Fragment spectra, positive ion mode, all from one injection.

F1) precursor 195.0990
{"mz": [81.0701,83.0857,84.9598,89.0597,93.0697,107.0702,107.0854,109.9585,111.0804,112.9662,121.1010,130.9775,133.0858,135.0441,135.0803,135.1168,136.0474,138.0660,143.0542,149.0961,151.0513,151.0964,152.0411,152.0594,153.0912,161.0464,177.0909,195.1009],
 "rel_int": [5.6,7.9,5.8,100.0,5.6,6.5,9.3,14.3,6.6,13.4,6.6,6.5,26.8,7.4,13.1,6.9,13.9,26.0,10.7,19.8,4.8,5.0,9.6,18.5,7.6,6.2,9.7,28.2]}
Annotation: Best ion formula, uncertain: C9H16NaO3+. This spectrum alone may not be enough to confirm it. Confidence 0.73. Retention 314 s.
Fragment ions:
195.1009 precursor
153.0912 C9H13O2+ (loss of H3NaO)
135.0803 C9H11O+ (loss of H5NaO2)
133.0858 C6H13O3+ (loss of C3H3Na)
121.1010 C9H13+ (loss of H3NaO3)
111.0804 C7H11O+ (loss of C2H5NaO2)
107.0854 C8H11+ (loss of CH5NaO3)
107.0702 C4H11O3+ (loss of C5H5Na)
93.0697 C7H9+
89.0597 C4H9O2+
83.0857 C6H11+
81.0701 C6H9+

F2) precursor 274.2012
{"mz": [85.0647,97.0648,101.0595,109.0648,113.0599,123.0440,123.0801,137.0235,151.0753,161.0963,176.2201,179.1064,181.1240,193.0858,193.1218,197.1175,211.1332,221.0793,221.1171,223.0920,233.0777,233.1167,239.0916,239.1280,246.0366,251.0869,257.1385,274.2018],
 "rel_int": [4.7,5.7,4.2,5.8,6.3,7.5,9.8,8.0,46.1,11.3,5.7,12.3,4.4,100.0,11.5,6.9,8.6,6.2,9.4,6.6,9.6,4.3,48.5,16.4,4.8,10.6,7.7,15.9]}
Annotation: Best ion formula, uncertain: C14H28NO4+. Another ion of the same compound would help confirm this. Much of the strong signal is not assigned to this ion. Retention 313 s.

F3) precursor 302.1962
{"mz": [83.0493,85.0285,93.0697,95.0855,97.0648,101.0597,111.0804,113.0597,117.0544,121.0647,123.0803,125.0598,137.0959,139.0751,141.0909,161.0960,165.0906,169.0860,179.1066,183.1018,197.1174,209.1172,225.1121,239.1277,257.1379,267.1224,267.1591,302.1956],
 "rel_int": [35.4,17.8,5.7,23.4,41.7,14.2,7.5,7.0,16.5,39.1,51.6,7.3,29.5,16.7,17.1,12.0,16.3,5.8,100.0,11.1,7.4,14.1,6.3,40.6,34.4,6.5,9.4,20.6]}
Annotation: Likely formula C15H24O5 ([M+NH4]+, ion C15H28NO5+). Confidence 0.85. Retention 307 s.
Fragment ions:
302.1956 precursor
267.1591 C15H23O4+ (loss of H2O + NH3)
257.1379 C13H21O5+ (loss of C2H7N)
239.1277 C13H19O4+ (loss of C2H9NO)
225.1121 C12H17O4+ (loss of C3H11NO)
209.1172 C12H17O3+ (loss of C3H11NO2)
197.1174 C11H17O3+
183.1018 C10H15O3+
169.0860 C9H13O3+
165.0906 C10H13O2+
161.0960 C11H13O+
141.0909 C8H13O2+
139.0751 C8H11O2+
137.0959 C9H13O+
125.0598 C7H9O2+
123.0803 C8H11O+
121.0647 C8H9O+
117.0544 C5H9O3+
113.0597 C6H9O2+
111.0804 C7H11O+
101.0597 C5H9O2+
97.0648 C6H9O+
95.0855 C7H11+
93.0697 C7H9+
85.0285 C4H5O2+
83.0493 C5H7O+

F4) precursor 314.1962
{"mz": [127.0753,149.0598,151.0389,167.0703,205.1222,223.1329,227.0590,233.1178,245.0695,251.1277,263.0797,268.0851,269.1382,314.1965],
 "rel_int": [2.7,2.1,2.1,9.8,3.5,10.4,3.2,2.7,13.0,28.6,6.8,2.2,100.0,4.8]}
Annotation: Likely formula C16H24O5 ([M+NH4]+, ion C16H28NO5+). Confidence 0.88. Retention 317 s.
Fragment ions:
314.1965 precursor
269.1382 C14H21O5+ (loss of C2H7N)
251.1277 C14H19O4+ (loss of C2H9NO)
223.1329 C13H19O3+ (loss of C3H9NO2)
167.0703 C9H11O3+

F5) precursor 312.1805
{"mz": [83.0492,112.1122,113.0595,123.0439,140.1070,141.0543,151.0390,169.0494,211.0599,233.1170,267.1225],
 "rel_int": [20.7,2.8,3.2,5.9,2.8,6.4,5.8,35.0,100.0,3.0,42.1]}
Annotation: Best ion formula, uncertain: C16H26NO5+. Confidence 0.76. Retention 308 s.
Fragment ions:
267.1225 C14H19O5+ (loss of C2H7N)
211.0599 C10H11O5+
169.0494 C8H9O4+
151.0390 C8H7O3+
141.0543 C7H9O3+
123.0439 C7H7O2+
83.0492 C5H7O+

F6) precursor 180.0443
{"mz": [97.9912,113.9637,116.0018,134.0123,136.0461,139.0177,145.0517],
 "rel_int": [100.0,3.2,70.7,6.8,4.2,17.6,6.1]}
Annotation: Reads as calcium adduct ion (CaC6H10N3O+). Confidence 0.90. Retention 300 s.

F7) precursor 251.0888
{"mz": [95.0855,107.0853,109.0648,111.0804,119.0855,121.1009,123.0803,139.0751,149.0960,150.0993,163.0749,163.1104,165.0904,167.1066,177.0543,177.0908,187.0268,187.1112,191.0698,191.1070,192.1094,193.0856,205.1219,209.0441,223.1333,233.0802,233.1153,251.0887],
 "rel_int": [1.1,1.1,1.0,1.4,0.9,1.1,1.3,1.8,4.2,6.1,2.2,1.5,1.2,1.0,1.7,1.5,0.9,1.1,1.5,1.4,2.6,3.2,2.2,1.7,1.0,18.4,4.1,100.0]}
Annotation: Ion formula C11H16NaO5+; adduct and structure open. Another ion of the same compound would help confirm this. Retention 321 s.

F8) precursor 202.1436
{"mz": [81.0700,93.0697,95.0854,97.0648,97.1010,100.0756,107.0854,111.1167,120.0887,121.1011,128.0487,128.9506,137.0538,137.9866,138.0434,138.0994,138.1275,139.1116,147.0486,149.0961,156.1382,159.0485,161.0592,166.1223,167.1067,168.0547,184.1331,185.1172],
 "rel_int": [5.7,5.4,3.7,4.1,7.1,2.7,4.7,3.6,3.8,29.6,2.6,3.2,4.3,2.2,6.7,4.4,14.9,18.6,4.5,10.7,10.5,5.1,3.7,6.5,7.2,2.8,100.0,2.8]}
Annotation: Tentatively 10-amino-10-oxodecanoic acid, NC(=O)CCCCCCCCC(=O)O (C10H19NO3, [M+H]+). Class: Fatty Acyls. Confidence 0.60. Retention 298 s.
Ranked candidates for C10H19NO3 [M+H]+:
10-amino-10-oxodecanoic acid, NC(=O)CCCCCCCCC(=O)O (0.60)
8-amino-3,6-dimethyl-8-oxooctanoic acid, CC(CCC(C)CC(=O)O)CC(N)=O (0.08)
something else (0.32)
Fragment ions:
184.1331 C10H18NO2+ (loss of H2O)
167.1067 C10H15O2+ (loss of H2O + NH3)
166.1223 C10H16NO+ (loss of 2 H2O)
156.1382 C9H18NO+ (loss of CH2O2)
149.0961 C10H13O+ (loss of 2 H2O + NH3)
139.1116 C9H15O+ (loss of CH5NO2)
138.1275 C9H16N+ (loss of CH2O2 + H2O)
121.1011 C9H13+ (loss of CH7NO3)
107.0854 C8H11+ (loss of C2H9NO3)
97.1010 C7H13+
97.0648 C6H9O+
93.0697 C7H9+
81.0700 C6H9+

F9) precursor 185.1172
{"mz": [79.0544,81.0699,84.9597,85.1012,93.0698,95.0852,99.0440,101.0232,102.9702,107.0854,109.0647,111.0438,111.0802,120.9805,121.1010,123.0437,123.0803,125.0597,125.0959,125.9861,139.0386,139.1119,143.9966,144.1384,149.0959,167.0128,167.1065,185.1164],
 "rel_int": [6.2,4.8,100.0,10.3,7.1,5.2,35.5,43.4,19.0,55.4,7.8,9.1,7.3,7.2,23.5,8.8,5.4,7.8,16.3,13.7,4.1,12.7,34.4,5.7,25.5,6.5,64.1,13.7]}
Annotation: Likely formula C10H16O3 ([M+H]+, ion C10H17O3+). Confidence 0.83. Retention 316 s.
Ranked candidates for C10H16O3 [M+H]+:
CC(=O)CCCCC1CCC(=O)O1 (in silico) (0.08)
3-isopropenyl-6-oxoheptanoic acid, C=C(C)C(CCC(C)=O)CC(=O)O (0.08)
something else (0.84)
Fragment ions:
185.1164 precursor
167.1065 C10H15O2+ (loss of H2O)
149.0959 C10H13O+ (loss of 2 H2O)
139.1119 C9H15O+ (loss of CH2O2)
125.0959 C8H13O+ (loss of C2H4O2)
125.0597 C7H9O2+ (loss of C3H8O)
123.0803 C8H11O+ (loss of C2H6O2)
123.0437 C7H7O2+ (loss of C3H10O)
121.1010 C9H13+ (loss of CH2O2 + H2O)
111.0802 C7H11O+ (loss of C3H6O2)
111.0438 C6H7O2+ (loss of C4H10O)
109.0647 C7H9O+ (loss of C3H8O2)
107.0854 C8H11+ (loss of C2H6O3)
101.0232 C4H5O3+ (loss of C6H12)
99.0440 C5H7O2+ (loss of C5H10O)
95.0852 C7H11+ (loss of C3H6O3)
93.0698 C7H9+ (loss of C3H8O3)
85.1012 C6H13+
81.0699 C6H9+
79.0544 C6H7+

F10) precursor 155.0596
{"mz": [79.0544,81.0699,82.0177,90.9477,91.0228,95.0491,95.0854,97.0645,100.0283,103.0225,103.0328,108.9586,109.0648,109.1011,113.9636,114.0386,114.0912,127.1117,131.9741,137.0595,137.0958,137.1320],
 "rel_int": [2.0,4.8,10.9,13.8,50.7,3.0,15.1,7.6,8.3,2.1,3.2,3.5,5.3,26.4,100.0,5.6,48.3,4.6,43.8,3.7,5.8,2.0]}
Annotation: Small ions: 109.0648 C7H9O+. Formula: undetermined. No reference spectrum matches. Retention 319 s.

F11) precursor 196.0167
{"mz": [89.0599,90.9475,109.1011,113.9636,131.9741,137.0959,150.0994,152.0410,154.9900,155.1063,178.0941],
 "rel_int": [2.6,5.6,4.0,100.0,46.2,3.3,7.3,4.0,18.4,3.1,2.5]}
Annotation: Reads as inorganic or metal-containing ion. Confidence 0.80. Retention 293 s.

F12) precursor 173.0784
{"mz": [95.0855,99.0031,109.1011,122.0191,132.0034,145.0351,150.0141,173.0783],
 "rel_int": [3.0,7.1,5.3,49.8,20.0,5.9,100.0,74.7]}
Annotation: Best ion formula, uncertain: C6H14NaO4+. This spectrum alone may not be enough to confirm it. Much of the strong signal is not assigned to this ion. Retention 304 s.

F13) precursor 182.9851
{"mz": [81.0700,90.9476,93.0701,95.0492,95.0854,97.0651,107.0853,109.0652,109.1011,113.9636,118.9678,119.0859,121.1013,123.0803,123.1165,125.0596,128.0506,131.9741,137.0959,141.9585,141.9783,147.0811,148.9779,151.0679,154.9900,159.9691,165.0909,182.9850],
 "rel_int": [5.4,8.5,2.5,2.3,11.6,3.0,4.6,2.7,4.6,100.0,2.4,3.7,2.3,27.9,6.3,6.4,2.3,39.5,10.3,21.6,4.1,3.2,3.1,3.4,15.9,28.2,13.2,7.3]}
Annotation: Reads as iron adduct ion (FeC5H7N2O2+). A better scan would help confirm this. Confidence 0.92. Retention 317 s.

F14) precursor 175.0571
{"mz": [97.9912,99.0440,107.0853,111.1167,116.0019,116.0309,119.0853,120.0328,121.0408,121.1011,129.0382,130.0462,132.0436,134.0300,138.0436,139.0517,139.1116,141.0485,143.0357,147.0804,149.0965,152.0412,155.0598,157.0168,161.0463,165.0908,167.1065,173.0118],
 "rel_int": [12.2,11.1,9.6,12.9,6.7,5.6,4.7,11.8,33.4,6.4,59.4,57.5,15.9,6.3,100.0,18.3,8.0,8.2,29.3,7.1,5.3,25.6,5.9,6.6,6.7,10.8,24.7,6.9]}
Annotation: Formula: undetermined. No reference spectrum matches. Retention 320 s.

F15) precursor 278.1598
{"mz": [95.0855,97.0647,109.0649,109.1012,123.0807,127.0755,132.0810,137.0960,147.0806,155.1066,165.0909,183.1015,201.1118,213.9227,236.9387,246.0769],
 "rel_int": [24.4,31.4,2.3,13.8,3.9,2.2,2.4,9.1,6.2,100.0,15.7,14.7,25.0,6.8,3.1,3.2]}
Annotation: Best ion formula, uncertain: C12H24NO6+. Confidence 0.75. Retention 304 s.
Fragment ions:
201.1118 C10H17O4+ (loss of C2H7NO2)
183.1015 C10H15O3+ (loss of C2H9NO3)
165.0909 C10H13O2+
155.1066 C9H15O2+
147.0806 C10H11O+
137.0960 C9H13O+
109.1012 C8H13+
97.0647 C6H9O+
95.0855 C7H11+

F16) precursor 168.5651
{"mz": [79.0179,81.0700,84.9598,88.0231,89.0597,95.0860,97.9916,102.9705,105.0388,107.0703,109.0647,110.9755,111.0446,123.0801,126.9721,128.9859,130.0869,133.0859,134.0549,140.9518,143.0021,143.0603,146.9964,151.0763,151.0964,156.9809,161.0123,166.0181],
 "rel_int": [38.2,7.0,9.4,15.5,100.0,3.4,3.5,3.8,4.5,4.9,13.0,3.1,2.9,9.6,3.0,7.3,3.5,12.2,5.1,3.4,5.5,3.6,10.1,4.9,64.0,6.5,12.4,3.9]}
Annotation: Formula: undetermined. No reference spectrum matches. Retention 293 s.

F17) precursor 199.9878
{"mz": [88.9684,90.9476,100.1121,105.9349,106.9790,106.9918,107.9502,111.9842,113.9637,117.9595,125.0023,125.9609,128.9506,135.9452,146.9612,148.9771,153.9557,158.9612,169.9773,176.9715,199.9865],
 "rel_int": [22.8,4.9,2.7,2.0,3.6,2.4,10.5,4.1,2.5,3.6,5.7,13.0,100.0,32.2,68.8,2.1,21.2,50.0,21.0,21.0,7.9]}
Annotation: Reads as inorganic or metal-containing ion. Confidence 0.80. Retention 293 s.

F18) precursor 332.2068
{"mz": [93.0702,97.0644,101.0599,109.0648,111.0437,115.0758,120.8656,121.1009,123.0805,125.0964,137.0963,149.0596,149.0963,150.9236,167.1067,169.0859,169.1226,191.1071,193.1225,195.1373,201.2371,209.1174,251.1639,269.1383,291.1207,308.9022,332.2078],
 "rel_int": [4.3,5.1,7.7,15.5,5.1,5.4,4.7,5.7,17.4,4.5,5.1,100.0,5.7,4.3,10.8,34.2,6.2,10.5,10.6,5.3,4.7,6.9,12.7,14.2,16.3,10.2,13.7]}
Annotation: Best ion formula, uncertain: C16H30NO6+. This spectrum alone may not be enough to confirm it. Confidence 0.71. Retention 303 s.
Fragment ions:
332.2078 precursor
269.1383 C14H21O5+ (loss of C2H9NO)
251.1639 C15H23O3+ (loss of CH7NO3)
195.1373 C12H19O2+
169.1226 C10H17O2+
169.0859 C9H13O3+
167.1067 C10H15O2+
149.0963 C10H13O+
149.0596 C9H9O2+
137.0963 C9H13O+
125.0964 C8H13O+
123.0805 C8H11O+
121.1009 C9H13+
115.0758 C6H11O2+
111.0437 C6H7O2+
109.0648 C7H9O+
101.0599 C5H9O2+
97.0644 C6H9O+
93.0702 C7H9+

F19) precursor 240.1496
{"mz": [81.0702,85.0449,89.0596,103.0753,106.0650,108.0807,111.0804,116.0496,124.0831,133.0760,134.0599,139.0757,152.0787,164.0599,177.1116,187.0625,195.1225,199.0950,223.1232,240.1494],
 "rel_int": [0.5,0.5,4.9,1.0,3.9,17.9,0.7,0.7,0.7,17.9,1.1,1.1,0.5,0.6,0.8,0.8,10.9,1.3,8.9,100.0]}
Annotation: Tentatively Ditolylguanidine, Cc1ccccc1N=C(N)Nc1ccccc1C (C15H17N3, [M+H]+). This spectrum alone may not be enough to confirm it. Confidence 0.67. Retention 314 s.
Ranked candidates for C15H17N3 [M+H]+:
Ditolylguanidine, Cc1ccccc1N=C(N)Nc1ccccc1C (0.67)
something else (0.33)
Fragment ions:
240.1494 precursor
223.1232 C15H15N2+ (loss of NH3)
133.0760 C8H9N2+
108.0807 C7H10N+
106.0650 C7H8N+

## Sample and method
MS platform: Q Exactive
Run type: blank
Data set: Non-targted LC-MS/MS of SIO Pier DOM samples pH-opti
